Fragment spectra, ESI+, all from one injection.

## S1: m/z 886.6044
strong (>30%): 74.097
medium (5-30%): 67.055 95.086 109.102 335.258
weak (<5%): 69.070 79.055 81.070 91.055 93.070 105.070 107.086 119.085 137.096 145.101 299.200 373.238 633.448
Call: Low-mass fragments fit 109.102 C8H13+, 95.086 C7H11+, 74.097 C4H12N+, 67.055 C5H7+. Eluted at 11.1 min.

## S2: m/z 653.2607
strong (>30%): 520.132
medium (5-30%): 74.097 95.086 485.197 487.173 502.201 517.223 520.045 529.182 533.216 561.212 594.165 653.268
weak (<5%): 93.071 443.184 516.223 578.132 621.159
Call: Low-mass fragments fit 95.086 C7H11+, 74.097 C4H12N+. Eluted at 11.1 min.

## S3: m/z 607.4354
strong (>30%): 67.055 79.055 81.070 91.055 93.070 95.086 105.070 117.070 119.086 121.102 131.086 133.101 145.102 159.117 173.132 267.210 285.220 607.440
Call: Low-mass fragments fit 159.117 C12H15+, 145.102 C11H13+, 133.101 C10H13+, 131.086 C10H11+, 121.102 C9H13+, 119.086 C9H11+, 105.070 C8H9+, 95.086 C7H11+, 93.070 C7H9+, 91.055 C7H7+, 81.070 C6H9+, 79.055 C6H7+, 67.055 C5H7+. Possible markers: 91.055 (benzyl or tropylium). Eluted at 11.1 min.

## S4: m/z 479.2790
strong (>30%): 74.097 109.065 [C7H9O+] 151.076 [C9H11O2+] 312.209 [C21H28O2+•] 479.278 [C30H39O5+ precursor]
medium (5-30%): 93.070 [C7H9+] 105.071 [C8H9+] 119.086 [C9H11+] 135.080 [C9H11O+] 143.086 [C11H11+] 145.101 [C11H13+] 147.081 [C10H11O+] 157.101 [C12H13+] 171.117 [C13H15+] 183.117 [C14H15+] 195.117 [C15H15+] 286.193 [C19H26O2+•] 433.273
Call: Ion formula C30H39O5+; adduct and structure open. Estimated probability 0.98. Eluted at 11.2 min.

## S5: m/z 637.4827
strong (>30%): 67.055 [C5H7+] 69.071 [C5H9+] 79.055 [C6H7+] 81.070 [C6H9+] 91.055 [C7H7+] 93.070 [C7H9+] 95.086 [C7H11+] 105.070 [C8H9+] 107.086 [C8H11+] 109.102 [C8H13+] 119.086 [C9H11+] 121.102 [C9H13+] 131.086 [C10H11+] 133.101 [C10H13+] 135.117 [C10H15+] 145.101 [C11H13+] 159.117 [C12H15+] 637.482 [C41H65O5+ precursor]
Call: Ion formula probably C41H65O5+. Eluted at 11.2 min.

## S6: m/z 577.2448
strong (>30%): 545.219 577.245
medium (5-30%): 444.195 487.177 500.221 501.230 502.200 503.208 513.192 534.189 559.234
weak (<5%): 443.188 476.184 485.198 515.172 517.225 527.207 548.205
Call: Tentative formulas, best first: C33H37O9+ 0.20. Neutral losses: C2H4O2 to 517.225. Eluted at 11.3 min.

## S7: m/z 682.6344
strong (>30%): 60.045 [C2H6NO+] 264.269 [C18H34N+] 282.279 [C18H36NO+]
medium (5-30%): 56.050 [C3H6N+] 57.071 [C4H9+] 67.055 [C5H7+] 69.071 [C5H9+] 74.097 [C4H12N+] 81.071 [C6H9+] 83.086 [C6H11+] 86.061 [C4H8NO+] 95.086 [C7H11+] 109.102 [C8H13+] 265.253 [C18H33O+] 270.281 [C17H36NO+] 300.290 646.615 [C42H80NO3+] 664.625 [C42H82NO4+]
Call: A weak lead: Cer 42:1;O4, C42H83NO5, [M+H]+. Estimated probability 0.52. Eluted at 11.3 min.

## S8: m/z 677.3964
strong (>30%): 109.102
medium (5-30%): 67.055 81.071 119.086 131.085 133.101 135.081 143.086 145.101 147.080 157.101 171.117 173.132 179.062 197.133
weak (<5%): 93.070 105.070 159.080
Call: Low-mass fragments fit 145.101 C11H13+, 143.086 C11H11+, 135.081 C9H11O+, 133.101 C10H13+, 119.086 C9H11+, 109.102 C8H13+, 81.071 C6H9+, 67.055 C5H7+. Eluted at 11.4 min.

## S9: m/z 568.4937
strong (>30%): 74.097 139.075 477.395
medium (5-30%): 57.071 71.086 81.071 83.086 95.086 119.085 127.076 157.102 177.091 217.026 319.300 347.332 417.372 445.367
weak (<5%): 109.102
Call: Low-mass fragments fit 157.102 C12H13+, 127.076 C7H11O2+, 119.085 C9H11+, 95.086 C7H11+, 83.086 C6H11+, 81.071 C6H9+, 74.097 C4H12N+, 57.071 C4H9+. Eluted at 11.5 min.

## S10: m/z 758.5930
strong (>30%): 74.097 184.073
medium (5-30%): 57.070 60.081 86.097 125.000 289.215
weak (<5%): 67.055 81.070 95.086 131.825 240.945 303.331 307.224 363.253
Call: Low-mass fragments fit 86.097 C5H12N+, 74.097 C4H12N+, 60.081 C3H10N+, 57.070 C4H9+. Eluted at 11.5 min.

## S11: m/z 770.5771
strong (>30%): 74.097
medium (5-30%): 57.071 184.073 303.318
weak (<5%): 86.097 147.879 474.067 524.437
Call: Low-mass fragments fit 74.097 C4H12N+, 57.071 C4H9+. Eluted at 11.6 min.

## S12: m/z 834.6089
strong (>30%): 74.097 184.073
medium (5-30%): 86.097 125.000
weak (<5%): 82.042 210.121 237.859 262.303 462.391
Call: Low-mass fragments fit 86.097 C5H12N+, 74.097 C4H12N+. Eluted at 11.6 min.

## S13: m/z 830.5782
strong (>30%): 67.055 [C5H7+] 79.055 [C6H7+] 81.070 [C6H9+] 91.055 [C7H7+] 93.070 [C7H9+] 95.086 [C7H11+] 105.070 [C8H9+] 107.086 [C8H11+] 109.102 [C8H13+] 119.086 [C9H11+] 121.102 [C9H13+] 131.086 [C10H11+] 133.101 [C10H13+] 335.258
medium (5-30%): 69.070 [C5H9+] 135.117 [C10H15+] 145.102 [C11H13+] 184.074 [C9H12O4+•]
Call: Ion formula probably C48H80NO10+. Estimated probability 0.53. Eluted at 11.7 min.

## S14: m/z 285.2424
strong (>30%): 57.034 [C3H5O+] 57.071 [C4H9+] 71.086 [C5H11+] 85.102 [C6H13+] 95.086 [C7H11+] 285.244 [C17H33O3+ precursor]
medium (5-30%): 67.055 [C5H7+] 69.071 [C5H9+] 81.070 [C6H9+] 83.086 [C6H11+] 103.076 [C5H11O2+] 109.101 [C8H13+] 131.085 [C10H11+] 159.117 201.164 [C15H21+] 216.906 229.216 [C14H29O2+] 267.210
Call: Likely formula C17H34O4 ([M+H-H2O]+, ion C17H33O3+). Class: Glycerolipids. Estimated probability 0.84. Eluted at 11.8 min.

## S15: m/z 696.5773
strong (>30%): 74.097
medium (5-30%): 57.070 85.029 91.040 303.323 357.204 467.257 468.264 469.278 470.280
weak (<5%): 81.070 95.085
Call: Tentative formulas, best first: C41H78NO7+ 0.69. Top candidate: [M+H]+ of C41H77NO7. Assuming C41H78NO7+: main product ions: 95.085 C7H11+, 91.040 C3H7O3+, 85.029 C4H5O2+, 81.070 C6H9+, 74.097 C4H12N+, 57.070 C4H9+. Eluted at 11.8 min.

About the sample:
Sample origin: Desmarestia viridis
Acquired on: Q Exactive HF
Preparation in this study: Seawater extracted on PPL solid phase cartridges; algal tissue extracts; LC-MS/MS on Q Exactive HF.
Sample metadata: setting: kelp forest site 2; material: algal tissue extract
Study: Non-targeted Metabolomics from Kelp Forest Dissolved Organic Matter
